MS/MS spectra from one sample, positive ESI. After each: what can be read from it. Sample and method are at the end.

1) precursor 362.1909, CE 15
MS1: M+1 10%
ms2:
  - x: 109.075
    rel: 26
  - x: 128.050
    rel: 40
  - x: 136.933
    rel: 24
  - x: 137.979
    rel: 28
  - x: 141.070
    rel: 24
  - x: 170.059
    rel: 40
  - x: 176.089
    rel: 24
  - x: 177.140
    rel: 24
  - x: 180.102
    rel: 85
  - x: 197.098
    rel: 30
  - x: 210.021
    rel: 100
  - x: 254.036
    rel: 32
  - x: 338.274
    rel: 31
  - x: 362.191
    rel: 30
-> Low-mass fragments fit 128.050 C9H6N+. Retention time: 222 s.

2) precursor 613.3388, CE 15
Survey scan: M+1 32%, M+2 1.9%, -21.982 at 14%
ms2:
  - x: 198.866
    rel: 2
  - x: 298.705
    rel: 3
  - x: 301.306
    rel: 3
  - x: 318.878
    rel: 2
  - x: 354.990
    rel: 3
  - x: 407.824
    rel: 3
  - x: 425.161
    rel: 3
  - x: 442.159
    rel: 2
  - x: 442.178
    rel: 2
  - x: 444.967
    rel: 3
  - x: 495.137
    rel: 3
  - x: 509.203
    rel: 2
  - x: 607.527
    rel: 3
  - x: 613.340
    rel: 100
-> Ion formula C26H54NaO14+; adduct and structure open. Another ion of the same compound would help confirm this. Retention time: 186 s.

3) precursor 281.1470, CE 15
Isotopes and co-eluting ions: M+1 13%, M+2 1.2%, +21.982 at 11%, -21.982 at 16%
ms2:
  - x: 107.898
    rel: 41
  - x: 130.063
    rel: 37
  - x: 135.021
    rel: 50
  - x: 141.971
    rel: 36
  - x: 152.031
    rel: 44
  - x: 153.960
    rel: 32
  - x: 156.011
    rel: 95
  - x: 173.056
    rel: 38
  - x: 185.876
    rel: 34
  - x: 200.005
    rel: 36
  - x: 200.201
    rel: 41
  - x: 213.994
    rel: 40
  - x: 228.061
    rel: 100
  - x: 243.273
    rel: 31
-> Best ion formula, uncertain: C12H22N2NaO4+. Another ion of the same compound would help confirm this. Some main peaks are unassigned, so the spectrum may be mixed. Retention time: 221 s.

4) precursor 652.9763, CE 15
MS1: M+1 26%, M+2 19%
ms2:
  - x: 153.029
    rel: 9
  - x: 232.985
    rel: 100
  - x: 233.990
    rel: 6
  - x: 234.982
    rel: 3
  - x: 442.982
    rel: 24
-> Reads as inorganic or metal-containing ion. Retention time: 170 s.

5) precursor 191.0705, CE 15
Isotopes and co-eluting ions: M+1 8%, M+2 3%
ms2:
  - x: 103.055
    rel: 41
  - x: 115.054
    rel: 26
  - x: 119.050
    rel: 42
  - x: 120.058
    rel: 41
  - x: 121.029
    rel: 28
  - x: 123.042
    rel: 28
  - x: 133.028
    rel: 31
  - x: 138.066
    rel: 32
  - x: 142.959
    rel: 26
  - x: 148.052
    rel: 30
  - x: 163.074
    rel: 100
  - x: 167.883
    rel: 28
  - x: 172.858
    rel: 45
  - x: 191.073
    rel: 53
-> Low-mass fragments fit 103.055 C8H7+. Retention time: 176 s.

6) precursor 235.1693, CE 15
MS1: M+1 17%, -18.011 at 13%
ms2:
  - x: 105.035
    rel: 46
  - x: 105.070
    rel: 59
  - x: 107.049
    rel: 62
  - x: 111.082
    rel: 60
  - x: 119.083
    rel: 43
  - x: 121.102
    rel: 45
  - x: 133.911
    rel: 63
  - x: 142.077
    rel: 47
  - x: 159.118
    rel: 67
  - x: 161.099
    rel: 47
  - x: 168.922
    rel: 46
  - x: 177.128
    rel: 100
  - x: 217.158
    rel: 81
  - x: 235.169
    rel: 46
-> Ion formula C15H23O2+; adduct and structure open. Some main peaks are unassigned, so the spectrum may be mixed. Retention time: 213 s.

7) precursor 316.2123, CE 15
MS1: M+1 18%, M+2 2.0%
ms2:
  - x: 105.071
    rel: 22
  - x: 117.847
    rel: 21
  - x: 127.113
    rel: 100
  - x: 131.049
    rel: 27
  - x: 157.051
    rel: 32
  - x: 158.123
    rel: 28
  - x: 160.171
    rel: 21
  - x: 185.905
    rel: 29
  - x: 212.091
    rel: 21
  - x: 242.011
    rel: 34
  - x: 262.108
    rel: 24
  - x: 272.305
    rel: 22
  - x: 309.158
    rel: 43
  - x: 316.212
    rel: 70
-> Best ion formula, uncertain: C16H30NO5+. This scan alone may not settle the call. Some main peaks are unassigned, so the spectrum may be mixed. Retention time: 188 s.

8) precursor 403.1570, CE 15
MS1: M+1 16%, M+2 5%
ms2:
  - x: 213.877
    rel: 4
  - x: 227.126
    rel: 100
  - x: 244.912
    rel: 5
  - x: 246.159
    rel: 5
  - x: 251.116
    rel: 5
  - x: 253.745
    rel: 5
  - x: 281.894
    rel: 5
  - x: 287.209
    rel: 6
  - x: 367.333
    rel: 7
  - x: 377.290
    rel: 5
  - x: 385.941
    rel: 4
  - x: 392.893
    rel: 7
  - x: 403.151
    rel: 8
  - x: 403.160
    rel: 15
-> Ion formula C16H28NaO10+; adduct and structure open. This scan alone may not settle the call. Retention time: 185 s.
Peak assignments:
- 227.126 C10H20NaO4+
- 403.160 C16H28NaO10+ precursor

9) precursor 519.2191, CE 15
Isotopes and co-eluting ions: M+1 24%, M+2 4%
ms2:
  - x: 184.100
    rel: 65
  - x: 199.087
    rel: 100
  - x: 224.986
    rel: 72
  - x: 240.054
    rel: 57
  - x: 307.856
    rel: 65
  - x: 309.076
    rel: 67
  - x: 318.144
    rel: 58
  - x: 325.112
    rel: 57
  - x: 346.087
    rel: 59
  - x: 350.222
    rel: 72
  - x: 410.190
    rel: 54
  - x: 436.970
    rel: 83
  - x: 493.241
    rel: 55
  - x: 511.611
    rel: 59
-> Ion formula C25H36NaO10+; adduct and structure open. This scan alone may not settle the call. Some main peaks are unassigned, so the spectrum may be mixed. Retention time: 177 s.

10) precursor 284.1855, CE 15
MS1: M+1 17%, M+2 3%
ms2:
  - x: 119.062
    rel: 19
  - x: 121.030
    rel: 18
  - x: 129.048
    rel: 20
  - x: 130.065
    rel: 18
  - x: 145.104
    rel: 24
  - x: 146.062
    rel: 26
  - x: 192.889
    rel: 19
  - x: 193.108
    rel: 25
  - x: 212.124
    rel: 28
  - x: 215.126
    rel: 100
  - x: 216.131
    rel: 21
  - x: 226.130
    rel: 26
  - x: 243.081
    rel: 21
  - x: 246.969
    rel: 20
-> Best ion formula, uncertain: C15H26NO4+. This scan alone may not settle the call. Some main peaks are unassigned, so the spectrum may be mixed. Retention time: 210 s.

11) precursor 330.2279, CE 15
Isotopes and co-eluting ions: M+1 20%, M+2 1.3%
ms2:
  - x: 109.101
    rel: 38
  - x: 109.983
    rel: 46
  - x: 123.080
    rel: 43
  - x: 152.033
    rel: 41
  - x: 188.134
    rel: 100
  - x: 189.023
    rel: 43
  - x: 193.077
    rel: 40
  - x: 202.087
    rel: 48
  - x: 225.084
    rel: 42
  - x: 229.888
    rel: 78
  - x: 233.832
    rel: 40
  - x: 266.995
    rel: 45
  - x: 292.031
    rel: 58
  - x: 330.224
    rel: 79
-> Best ion formula, uncertain: C17H32NO5+. This scan alone may not settle the call. Some main peaks are unassigned, so the spectrum may be mixed. Retention time: 206 s.

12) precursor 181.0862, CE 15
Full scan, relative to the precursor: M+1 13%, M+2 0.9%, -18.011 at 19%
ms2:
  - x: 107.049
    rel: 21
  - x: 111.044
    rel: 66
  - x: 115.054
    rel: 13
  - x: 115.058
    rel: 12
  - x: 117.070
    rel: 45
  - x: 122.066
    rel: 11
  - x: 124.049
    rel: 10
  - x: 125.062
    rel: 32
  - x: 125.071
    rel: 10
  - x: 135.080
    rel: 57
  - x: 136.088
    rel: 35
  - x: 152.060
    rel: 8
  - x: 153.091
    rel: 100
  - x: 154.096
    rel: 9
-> Ion C10H13O3+, likely [M+H]+ of C10H12O3; structure open. Retention time: 214 s.
Peak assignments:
- 107.049 C7H7O+ (C3H6O2 lost)
- 111.044 C6H7O2+ (C4H6O lost)
- 115.054 C9H7+ (CH6O3 lost)
- 117.070 C9H9+ (CH2O2 + H2O lost)
- 135.080 C9H11O+ (CH2O2 lost)
- 153.091 C9H13O2+ (CO lost)

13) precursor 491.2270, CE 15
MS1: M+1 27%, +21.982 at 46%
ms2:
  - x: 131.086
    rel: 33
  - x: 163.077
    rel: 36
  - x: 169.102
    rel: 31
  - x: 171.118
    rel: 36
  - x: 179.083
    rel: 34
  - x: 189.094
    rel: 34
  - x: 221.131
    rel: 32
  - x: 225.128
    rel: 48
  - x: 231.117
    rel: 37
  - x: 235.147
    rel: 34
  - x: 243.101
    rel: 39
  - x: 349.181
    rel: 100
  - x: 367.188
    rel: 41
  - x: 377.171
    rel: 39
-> Best ion formula, uncertain: C26H35O9+. Retention time: 173 s.
Peak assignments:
- 131.086 C10H11+
- 163.077 C10H11O2+
- 169.102 C13H13+
- 171.118 C13H15+
- 225.128 C16H17O+
- 231.117 C18H15+
- 235.147 C18H19+
- 243.101 C15H15O3+
- 349.181 C23H25O3+
- 367.188 C23H27O4+
Candidates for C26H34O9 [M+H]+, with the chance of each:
- CC(=O)OC1CC(O)CC2(O)CCC3C(CCC4(C)C(c5ccc(=O)oc5)C(O)CC34O)C12C=O 0.14
- CC(=O)OC1CC(O)C2(C=O)C3CCC4(C)C(c5ccc(=O)oc5)C(O)CC4(O)C3CCC2(O)C1 0.06
- not listed 0.80

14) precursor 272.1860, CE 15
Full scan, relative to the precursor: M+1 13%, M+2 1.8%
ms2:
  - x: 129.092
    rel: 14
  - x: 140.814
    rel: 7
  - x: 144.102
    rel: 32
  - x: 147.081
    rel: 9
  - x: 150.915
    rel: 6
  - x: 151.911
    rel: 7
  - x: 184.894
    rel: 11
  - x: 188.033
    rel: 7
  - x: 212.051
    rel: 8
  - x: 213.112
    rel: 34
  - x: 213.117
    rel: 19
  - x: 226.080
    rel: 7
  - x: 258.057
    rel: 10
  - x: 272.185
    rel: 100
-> Best ion formula, uncertain: C14H26NO4+. Retention time: 180 s.

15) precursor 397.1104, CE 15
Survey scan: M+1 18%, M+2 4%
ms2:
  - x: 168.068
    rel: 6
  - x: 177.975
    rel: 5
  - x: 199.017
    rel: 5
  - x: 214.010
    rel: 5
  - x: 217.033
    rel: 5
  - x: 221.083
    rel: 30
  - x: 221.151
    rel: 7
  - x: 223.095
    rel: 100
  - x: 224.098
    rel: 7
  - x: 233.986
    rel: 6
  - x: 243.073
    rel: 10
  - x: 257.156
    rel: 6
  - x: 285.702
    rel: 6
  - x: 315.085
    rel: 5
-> No confident match or formula. Retention time: 183 s.

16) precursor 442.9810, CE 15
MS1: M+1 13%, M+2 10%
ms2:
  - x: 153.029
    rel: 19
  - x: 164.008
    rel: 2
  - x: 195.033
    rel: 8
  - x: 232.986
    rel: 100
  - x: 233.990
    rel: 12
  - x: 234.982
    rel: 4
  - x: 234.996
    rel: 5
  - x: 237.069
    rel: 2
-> Reads as inorganic or metal-containing ion. Retention time: 169 s.

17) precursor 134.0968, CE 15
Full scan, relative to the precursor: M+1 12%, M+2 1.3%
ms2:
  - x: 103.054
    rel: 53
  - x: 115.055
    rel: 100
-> Ion formula C9H12N+; adduct and structure open. This scan alone may not settle the call. Some main peaks are unassigned, so the spectrum may be mixed. Retention time: 212 s.

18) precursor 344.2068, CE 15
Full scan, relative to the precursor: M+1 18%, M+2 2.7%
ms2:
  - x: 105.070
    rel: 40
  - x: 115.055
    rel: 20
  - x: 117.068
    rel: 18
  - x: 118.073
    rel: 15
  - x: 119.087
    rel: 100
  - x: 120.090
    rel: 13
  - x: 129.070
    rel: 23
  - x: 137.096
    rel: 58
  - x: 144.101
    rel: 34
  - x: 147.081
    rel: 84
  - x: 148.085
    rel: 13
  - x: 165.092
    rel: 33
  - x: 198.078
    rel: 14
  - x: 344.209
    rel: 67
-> Tentatively the lipid CAR 10:2;O2 (C17H29NO6, [M+H]+). This scan alone may not settle the call. Retention time: 182 s.
Peak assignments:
- 105.070 C8H9+
- 115.055 C9H7+
- 119.087 C9H11+
- 129.070 C10H9+
- 137.096 C9H13O+
- 144.101 C7H14NO2+
- 147.081 C10H11O+
- 165.092 C10H13O2+
- 198.078 C9H12NO4+
- 344.209 C17H30NO6+ precursor

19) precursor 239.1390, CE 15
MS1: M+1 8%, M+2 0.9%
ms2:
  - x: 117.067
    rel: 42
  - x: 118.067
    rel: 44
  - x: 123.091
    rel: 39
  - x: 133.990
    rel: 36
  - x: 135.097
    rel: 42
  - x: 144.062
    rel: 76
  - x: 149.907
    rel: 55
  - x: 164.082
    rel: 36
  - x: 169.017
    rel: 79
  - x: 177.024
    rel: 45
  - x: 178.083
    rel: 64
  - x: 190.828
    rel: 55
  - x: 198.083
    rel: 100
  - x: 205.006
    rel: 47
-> Ion formula C12H19N2O3+; adduct and structure open. This scan alone may not settle the call. Some main peaks are unassigned, so the spectrum may be mixed. Retention time: 210 s.

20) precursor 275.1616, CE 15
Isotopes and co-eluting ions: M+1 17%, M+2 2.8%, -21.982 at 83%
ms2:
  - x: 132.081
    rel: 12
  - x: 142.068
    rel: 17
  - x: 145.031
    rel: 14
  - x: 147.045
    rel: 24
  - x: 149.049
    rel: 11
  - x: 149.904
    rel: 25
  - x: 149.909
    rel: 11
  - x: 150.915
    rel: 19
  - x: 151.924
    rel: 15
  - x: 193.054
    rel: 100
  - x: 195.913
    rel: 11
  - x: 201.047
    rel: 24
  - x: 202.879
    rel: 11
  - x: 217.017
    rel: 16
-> Best ion formula, uncertain: C15H24NaO3+. Another ion of the same compound would help confirm this. Some main peaks are unassigned, so the spectrum may be mixed. Retention time: 214 s.

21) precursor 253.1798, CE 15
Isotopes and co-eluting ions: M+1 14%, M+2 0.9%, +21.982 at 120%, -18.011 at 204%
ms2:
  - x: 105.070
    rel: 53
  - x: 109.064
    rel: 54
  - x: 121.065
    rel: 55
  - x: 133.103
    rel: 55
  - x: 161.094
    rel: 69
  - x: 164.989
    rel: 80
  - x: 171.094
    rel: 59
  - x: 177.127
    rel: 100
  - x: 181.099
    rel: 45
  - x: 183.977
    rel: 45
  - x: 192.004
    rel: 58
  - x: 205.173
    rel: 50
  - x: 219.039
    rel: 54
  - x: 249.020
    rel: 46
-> Best ion formula, uncertain: C15H25O3+. Some main peaks are unassigned, so the spectrum may be mixed. Retention time: 215 s.

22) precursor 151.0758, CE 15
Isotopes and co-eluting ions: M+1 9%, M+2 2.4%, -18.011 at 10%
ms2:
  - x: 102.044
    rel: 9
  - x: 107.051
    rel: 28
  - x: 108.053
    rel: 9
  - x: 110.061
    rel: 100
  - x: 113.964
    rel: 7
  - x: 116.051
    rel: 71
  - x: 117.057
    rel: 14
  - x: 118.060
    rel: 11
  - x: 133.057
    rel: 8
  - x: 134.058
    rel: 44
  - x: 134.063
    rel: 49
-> Ion formula C9H11O2+; adduct and structure open. This scan alone may not settle the call. Some main peaks are unassigned, so the spectrum may be mixed. Retention time: 191 s.

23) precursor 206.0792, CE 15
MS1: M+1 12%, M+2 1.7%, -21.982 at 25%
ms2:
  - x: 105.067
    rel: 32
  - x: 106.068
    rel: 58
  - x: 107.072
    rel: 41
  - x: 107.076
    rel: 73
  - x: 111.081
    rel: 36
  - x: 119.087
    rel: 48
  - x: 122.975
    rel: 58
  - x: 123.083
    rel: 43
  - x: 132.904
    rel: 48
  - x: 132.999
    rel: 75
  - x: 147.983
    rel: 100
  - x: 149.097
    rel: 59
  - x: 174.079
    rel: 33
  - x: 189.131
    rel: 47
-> Unassigned. Retention time: 175 s.

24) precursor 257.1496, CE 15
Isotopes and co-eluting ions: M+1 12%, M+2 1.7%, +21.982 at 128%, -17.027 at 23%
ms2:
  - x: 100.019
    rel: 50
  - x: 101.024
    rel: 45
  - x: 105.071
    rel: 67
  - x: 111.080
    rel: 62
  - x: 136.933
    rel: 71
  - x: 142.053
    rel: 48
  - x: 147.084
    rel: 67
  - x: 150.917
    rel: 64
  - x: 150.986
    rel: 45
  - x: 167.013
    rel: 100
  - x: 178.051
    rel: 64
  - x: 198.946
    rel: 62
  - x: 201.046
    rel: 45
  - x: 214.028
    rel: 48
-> Best ion formula, uncertain: C12H21N2O4+. Another ion of the same compound would help confirm this. Some main peaks are unassigned, so the spectrum may be mixed. Retention time: 187 s.

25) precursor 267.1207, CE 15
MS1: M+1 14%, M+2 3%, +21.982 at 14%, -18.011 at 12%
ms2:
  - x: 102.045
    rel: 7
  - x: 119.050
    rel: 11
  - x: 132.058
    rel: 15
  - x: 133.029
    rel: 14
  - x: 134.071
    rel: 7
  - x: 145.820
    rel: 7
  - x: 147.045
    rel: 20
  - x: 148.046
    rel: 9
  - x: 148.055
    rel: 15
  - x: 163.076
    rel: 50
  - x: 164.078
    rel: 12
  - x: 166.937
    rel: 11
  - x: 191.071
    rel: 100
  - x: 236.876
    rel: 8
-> Best ion formula, uncertain: C14H19O5+. Retention time: 195 s.
Peak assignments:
- 119.050 C8H7O+
- 133.029 C8H5O2+
- 147.045 C9H7O2+
- 163.076 C10H11O2+
- 191.071 C11H11O3+ (C3H8O2 lost)

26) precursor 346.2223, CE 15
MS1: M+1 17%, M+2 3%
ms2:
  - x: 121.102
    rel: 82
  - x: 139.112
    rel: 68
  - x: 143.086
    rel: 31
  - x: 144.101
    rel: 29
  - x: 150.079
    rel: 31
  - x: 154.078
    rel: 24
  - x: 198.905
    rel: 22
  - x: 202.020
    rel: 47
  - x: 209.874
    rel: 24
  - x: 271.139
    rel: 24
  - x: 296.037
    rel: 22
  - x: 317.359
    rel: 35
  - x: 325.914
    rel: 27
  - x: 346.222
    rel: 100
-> Low-mass fragments fit 143.086 C11H11+, 121.102 C9H13+. Retention time: 216 s.

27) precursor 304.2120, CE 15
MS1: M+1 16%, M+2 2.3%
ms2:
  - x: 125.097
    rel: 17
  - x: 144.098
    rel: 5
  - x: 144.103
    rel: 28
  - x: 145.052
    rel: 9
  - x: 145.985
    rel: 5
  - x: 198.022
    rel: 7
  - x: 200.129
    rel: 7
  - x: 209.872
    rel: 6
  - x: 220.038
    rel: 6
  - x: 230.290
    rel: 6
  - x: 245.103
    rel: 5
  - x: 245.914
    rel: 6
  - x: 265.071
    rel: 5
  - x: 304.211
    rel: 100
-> Low-mass fragments fit 144.103 C7H14NO2+, 125.097 C8H13O+. Retention time: 201 s.

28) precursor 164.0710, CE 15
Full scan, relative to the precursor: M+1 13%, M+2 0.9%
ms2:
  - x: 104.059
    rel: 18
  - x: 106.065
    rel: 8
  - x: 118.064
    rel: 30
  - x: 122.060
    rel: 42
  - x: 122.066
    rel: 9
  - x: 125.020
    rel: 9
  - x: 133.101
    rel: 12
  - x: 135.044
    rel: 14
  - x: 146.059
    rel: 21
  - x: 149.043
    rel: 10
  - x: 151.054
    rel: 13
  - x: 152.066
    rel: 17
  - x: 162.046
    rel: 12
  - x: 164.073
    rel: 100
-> Formula candidates: C9H10NO2+, score 0.96. Top candidate: [M+H]+ of C9H9NO2. Assuming C9H10NO2+: fragments: 146.059 C9H8NO+, 135.044 C8H7O2+, 122.060 C7H8NO+, 118.064 C8H8N+, 106.065 C7H8N+. Mass differences fit C2H2O to 122.060. Retention time: 173 s.

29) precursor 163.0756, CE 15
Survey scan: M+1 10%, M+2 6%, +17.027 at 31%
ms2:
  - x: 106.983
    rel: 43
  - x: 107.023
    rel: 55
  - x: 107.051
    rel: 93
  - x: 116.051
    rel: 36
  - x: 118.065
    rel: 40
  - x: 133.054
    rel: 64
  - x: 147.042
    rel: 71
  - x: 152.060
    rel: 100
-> Ion formula C10H11O2+; adduct and structure open. May be an in-source fragment. Some main peaks are unassigned, so the spectrum may be mixed. Retention time: 199 s.

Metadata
Acquired on: Waters SYNAPT G2-S
